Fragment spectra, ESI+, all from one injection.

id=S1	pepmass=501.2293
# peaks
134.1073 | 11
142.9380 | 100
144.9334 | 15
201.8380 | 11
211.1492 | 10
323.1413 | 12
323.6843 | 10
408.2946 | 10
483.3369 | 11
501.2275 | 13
Formula: undetermined. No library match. RT = 5.1 min

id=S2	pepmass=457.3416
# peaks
121.0602 | 3 C3H9N2O3+
127.0768 | 3
172.0793 | 3
323.2507 | 4
337.1123 | 5
397.1517 | 3
410.2857 | 3
439.3305 | 55 C28H43N2O2+ (H2O lost)
440.3334 | 25
457.3426 | 100 C28H45N2O3+ (precursor)
Ion formula probably C28H45N2O3+. Estimated probability 0.53. RT = 5.3 min

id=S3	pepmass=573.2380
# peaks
251.1054 | 16 C9H16FN2O5+
290.1326 | 30 C17H19FO3+•
291.1334 | 23 C15H19N2O4+
292.1485 | 36 C20H19FN+
304.1154 | 17
438.2047 | 20
439.2124 | 15 C26H31O6+
464.1991 | 16
495.2614 | 18
573.2364 | 100 C33H34FN2O6+ (precursor)
Ion formula probably C33H34FN2O6+. This scan alone may not settle the call. Estimated probability 0.59. RT = 5.4 min

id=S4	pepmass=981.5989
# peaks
343.1690 | 15
359.4092 | 9
548.3409 | 21
550.3618 | 9
566.3434 | 21
567.3490 | 11 C38H47O4+
568.3561 | 13
691.4313 | 100
692.4368 | 11
981.5960 | 12 C60H82N2NaO8+ (precursor)
Ion formula probably C60H82N2NaO8+. Another ion of the same compound would help confirm this. Estimated probability 0.53. RT = 5.9 min

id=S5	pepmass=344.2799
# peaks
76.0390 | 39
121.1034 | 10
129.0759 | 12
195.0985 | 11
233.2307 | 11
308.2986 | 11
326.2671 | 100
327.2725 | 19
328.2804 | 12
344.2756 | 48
The ion is C19H38NO4+. RT = 6.4 min

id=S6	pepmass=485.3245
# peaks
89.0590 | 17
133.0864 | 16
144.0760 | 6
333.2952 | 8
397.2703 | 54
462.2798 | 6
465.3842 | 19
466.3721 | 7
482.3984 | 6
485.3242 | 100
Ion formula probably C30H45O5+. This spectrum alone may not be enough to confirm it. RT = 6.8 min

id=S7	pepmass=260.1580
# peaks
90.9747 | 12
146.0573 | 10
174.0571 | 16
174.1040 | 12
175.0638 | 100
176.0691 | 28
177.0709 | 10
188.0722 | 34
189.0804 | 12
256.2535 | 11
Reads as calcium adduct ion (CaC14H24N2+). Estimated probability 0.55. RT = 8.9 min

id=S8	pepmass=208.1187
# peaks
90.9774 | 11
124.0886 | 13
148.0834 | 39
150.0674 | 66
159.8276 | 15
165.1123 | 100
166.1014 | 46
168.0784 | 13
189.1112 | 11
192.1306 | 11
Ion formula probably C9H14N5O+. Another ion of the same compound would help confirm this. RT = 9.6 min

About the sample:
Sample origin: Homo sapiens
Instrument: maXis impact HD
Extract: 90% ethanol-water
Material: stool (fecal swab)
Method: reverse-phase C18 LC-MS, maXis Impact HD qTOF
Study: American Gut Phase 1 - Metabolomics
